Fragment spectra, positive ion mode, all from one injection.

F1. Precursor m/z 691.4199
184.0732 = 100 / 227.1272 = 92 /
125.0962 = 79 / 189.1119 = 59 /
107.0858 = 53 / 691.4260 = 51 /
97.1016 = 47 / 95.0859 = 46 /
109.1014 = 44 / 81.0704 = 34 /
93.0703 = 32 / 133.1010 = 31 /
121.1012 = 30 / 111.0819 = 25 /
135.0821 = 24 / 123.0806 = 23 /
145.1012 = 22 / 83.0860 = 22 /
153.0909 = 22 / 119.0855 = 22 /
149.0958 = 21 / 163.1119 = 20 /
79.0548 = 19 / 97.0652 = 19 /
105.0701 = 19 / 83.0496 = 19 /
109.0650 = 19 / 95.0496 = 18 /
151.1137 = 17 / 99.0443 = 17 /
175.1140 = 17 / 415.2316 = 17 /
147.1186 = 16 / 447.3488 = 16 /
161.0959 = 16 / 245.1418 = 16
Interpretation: Formula candidates: C42H59O8+ (92% of fragment height). The first would be C42H58O8 as [M+H]+. Assuming C42H59O8+: fragment formulas: 447.3488 C28H47O4+, 415.2316 C21H35O8+, 227.1272 C12H19O4+, 189.1119 C9H17O4+, 163.1119 C11H15O+, 161.0959 C11H13O+, 153.0909 C9H13O2+, 149.0958 C10H13O+, 145.1012 C11H13+, 133.1010 C10H13+, 121.1012 C9H13+, 119.0855 C9H11+, 109.1014 C8H13+, 109.0650 C7H9O+, 107.0858 C8H11+, 105.0701 C8H9+, 99.0443 C5H7O2+, 97.1016 C7H13+, 97.0652 C6H9O+, 95.0859 C7H11+, 95.0496 C6H7O+, 93.0703 C7H9+, 83.0860 C6H11+, 83.0496 C5H7O+, 81.0704 C6H9+, 79.0548 C6H7+. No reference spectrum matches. tR 5.0 min.

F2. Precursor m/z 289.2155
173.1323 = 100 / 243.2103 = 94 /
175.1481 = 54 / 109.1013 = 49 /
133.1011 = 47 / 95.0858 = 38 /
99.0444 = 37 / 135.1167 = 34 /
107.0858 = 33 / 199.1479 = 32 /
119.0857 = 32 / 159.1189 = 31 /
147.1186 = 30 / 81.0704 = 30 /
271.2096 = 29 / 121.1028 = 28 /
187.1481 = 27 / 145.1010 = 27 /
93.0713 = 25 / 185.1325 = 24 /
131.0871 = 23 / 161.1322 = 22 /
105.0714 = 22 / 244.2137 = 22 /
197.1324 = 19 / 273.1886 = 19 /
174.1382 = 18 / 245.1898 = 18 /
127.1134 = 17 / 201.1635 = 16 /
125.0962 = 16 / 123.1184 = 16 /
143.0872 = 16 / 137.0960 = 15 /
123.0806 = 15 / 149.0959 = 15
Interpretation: Precursor loses CH2O2 to 243.2103. Formula candidates: C19H29O2+ (78% of fragment height). Assuming C19H29O2+: assigned ions: 245.1898 C17H25O+, 243.2103 C18H27+, 201.1635 C15H21+, 199.1479 C15H19+, 187.1481 C14H19+, 185.1325 C14H17+, 175.1481 C13H19+, 173.1323 C13H17+, 161.1322 C12H17+, 149.0959 C10H13O+, 145.1010 C11H13+, 137.0960 C9H13O+, 135.1167 C10H15+, 133.1011 C10H13+, 119.0857 C9H11+, 109.1013 C8H13+, 107.0858 C8H11+, 99.0444 C5H7O2+, 95.0858 C7H11+, 81.0704 C6H9+. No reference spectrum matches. tR 4.8 min.

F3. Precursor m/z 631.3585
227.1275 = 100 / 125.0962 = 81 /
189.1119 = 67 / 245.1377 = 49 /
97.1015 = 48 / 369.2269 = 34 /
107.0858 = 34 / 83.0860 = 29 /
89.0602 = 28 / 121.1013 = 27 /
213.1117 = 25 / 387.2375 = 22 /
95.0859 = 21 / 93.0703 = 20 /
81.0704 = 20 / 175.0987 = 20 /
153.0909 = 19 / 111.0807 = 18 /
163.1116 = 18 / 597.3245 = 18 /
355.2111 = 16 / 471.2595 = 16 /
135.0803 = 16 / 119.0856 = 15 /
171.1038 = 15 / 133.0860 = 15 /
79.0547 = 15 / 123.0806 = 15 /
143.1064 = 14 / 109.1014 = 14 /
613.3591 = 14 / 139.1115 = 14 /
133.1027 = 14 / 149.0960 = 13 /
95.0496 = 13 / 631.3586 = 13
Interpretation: Small ions: 149.0960 C10H13O+, 133.0860 C6H13O3+, 121.1013 C9H13+, 119.0856 C9H11+, 111.0807 C7H11O+, 109.1014 C8H13+, 107.0858 C8H11+, 97.1015 C7H13+, 95.0859 C7H11+, 95.0496 C6H7O+, 93.0703 C7H9+, 89.0602 C4H9O2+, 83.0860 C6H11+, 81.0704 C6H9+, 79.0547 C6H7+. Formula candidates: C34H51N2O9+ (96% of fragment height). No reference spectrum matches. tR 4.8 min.

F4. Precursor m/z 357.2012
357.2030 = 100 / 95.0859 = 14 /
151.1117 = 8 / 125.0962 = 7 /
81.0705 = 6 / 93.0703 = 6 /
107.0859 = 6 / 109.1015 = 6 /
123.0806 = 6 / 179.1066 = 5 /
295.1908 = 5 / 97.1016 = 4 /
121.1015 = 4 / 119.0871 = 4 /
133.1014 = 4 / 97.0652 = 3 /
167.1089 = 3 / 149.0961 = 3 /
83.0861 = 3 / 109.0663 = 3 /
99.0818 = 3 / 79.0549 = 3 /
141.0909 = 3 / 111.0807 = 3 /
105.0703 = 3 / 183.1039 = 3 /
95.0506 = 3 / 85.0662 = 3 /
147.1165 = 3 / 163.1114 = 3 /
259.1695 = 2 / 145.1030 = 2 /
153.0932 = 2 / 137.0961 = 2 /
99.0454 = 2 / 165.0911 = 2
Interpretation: Small ions: 151.1117 C10H15O+, 149.0961 C10H13O+, 147.1165 C11H15+, 141.0909 C8H13O2+, 137.0961 C9H13O+, 133.1014 C10H13+, 121.1015 C9H13+, 111.0807 C7H11O+, 109.1015 C8H13+, 107.0859 C8H11+, 105.0703 C8H9+, 97.1016 C7H13+, 97.0652 C6H9O+, 95.0859 C7H11+, 93.0703 C7H9+, 83.0861 C6H11+, 81.0705 C6H9+, 79.0549 C6H7+. Formula candidates: C17H29N2O6+ (84% of fragment height). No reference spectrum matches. tR 4.8 min.

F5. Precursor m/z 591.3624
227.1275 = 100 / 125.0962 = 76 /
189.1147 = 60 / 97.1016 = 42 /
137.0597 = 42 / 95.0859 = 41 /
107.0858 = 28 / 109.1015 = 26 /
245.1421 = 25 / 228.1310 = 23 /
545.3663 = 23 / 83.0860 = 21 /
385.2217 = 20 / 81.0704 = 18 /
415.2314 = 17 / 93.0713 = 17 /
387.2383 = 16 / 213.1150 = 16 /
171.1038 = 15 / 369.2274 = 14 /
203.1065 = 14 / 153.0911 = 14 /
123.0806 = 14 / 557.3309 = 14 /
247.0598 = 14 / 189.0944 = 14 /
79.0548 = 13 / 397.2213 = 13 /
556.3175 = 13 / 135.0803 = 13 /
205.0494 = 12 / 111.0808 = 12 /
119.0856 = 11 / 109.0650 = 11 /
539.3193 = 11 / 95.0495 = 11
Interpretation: Small ions: 119.0856 C9H11+, 111.0808 C7H11O+, 109.1015 C8H13+, 109.0650 C7H9O+, 107.0858 C8H11+, 97.1016 C7H13+, 95.0859 C7H11+, 95.0495 C6H7O+, 83.0860 C6H11+, 81.0704 C6H9+, 79.0548 C6H7+. No confident formula. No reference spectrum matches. tR 4.9 min.

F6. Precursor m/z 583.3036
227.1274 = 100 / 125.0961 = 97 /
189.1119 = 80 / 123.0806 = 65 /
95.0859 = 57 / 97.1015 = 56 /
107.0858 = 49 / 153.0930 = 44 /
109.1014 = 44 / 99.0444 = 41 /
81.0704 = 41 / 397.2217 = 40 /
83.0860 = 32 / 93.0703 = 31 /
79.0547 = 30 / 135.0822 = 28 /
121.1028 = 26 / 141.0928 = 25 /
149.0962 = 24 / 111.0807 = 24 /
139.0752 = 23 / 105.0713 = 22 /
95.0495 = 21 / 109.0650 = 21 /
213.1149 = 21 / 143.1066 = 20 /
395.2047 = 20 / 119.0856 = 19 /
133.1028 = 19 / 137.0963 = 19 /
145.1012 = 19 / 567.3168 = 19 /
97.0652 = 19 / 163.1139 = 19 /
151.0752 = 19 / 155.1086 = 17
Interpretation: Small ions: 149.0962 C10H13O+, 145.1012 C11H13+, 143.1066 C8H15O2+, 137.0963 C9H13O+, 119.0856 C9H11+, 111.0807 C7H11O+, 109.1014 C8H13+, 109.0650 C7H9O+, 107.0858 C8H11+, 99.0444 C5H7O2+, 97.1015 C7H13+, 97.0652 C6H9O+, 95.0859 C7H11+, 95.0495 C6H7O+, 93.0703 C7H9+, 83.0860 C6H11+, 81.0704 C6H9+, 79.0547 C6H7+. No confident formula. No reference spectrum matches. tR 4.8 min.

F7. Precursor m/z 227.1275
227.1272 = 100 [C12H19O4+ (precursor)] / 109.1014 = 99 [C8H13+] /
95.0859 = 66 [C7H11+] / 125.0962 = 53 /
151.1480 = 53 / 121.1013 = 49 [C9H13+] /
107.0858 = 48 [C8H11+] / 191.1792 = 45 /
97.1016 = 40 [C7H13+] / 149.1324 = 39 [C11H17+] /
135.1168 = 39 [C10H15+] / 83.0861 = 35 [C6H11+] /
123.1169 = 30 [C9H15+] / 81.0704 = 28 [C6H9+] /
93.0703 = 23 [C7H9+] / 189.1118 = 23 [C9H17O4+] /
151.1118 = 21 [C10H15O+] / 99.0808 = 18 [C6H11O+] /
209.1703 = 17 / 85.0653 = 17 [C5H9O+] /
123.0806 = 17 / 96.0822 = 17 /
127.1118 = 17 [C8H15O+] / 114.0916 = 15 /
79.0548 = 15 [C6H7+] / 153.0910 = 13 [C9H13O2+] /
135.0804 = 13 / 111.0807 = 10 [C7H11O+] /
133.1011 = 10 [C10H13+] / 110.1060 = 10 /
99.0445 = 9 [C5H7O2+] / 191.1429 = 9 /
192.1828 = 9 / 186.1850 = 8 /
97.0652 = 8 [C6H9O+] / 152.1514 = 8
Interpretation: The ion is C12H19O4+. This scan alone may not settle the call. tR 4.9 min.

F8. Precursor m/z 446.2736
446.2735 = 100 [C22H40NO8+ (precursor)] / 201.1120 = 81 [C10H17O4+] /
133.0648 = 72 [C9H9O+] / 107.0870 = 64 /
125.0962 = 64 / 95.0860 = 55 [C7H11+] /
121.1015 = 54 [C9H13+] / 401.2167 = 45 [C20H33O8+] /
99.0455 = 45 / 93.0703 = 44 [C7H9+] /
129.0563 = 43 / 81.0705 = 43 [C6H9+] /
109.1014 = 40 [C8H13+] / 111.0444 = 40 [C6H7O2+] /
123.0805 = 37 / 195.1407 = 37 /
95.0496 = 37 [C6H7O+] / 119.0871 = 34 /
133.1029 = 34 / 147.1168 = 33 [C11H15+] /
105.0714 = 30 / 145.1012 = 30 [C11H13+] /
135.1170 = 29 [C10H15+] / 151.1116 = 29 [C10H15O+] /
83.0505 = 28 / 109.0650 = 28 [C7H9O+] /
149.0962 = 28 [C10H13O+] / 183.1040 = 27 [C13H13N+•] /
101.0602 = 27 [C5H9O2+] / 159.1168 = 27 [C12H15+] /
85.0653 = 26 [C5H9O+] / 97.0652 = 26 [C6H9O+] /
135.0805 = 25 / 147.0651 = 24 [C6H11O4+] /
137.0965 = 24 [C9H13O+] / 149.1328 = 23 [C11H17+]
Interpretation: The ion is C22H40NO8+. This scan alone may not settle the call. tR 4.8 min.

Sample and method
Species named by the depositors: Bike
Mass spectrometer: Q Exactive
Study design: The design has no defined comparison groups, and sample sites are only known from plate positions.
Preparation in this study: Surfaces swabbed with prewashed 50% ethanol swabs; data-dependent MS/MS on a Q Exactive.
Material: swab of bike, helmet or lock surface
Extract: 50% ethanol swab
Setting: bike and helmet surfaces
Study: Wide MS Course Human Habitat Group 1
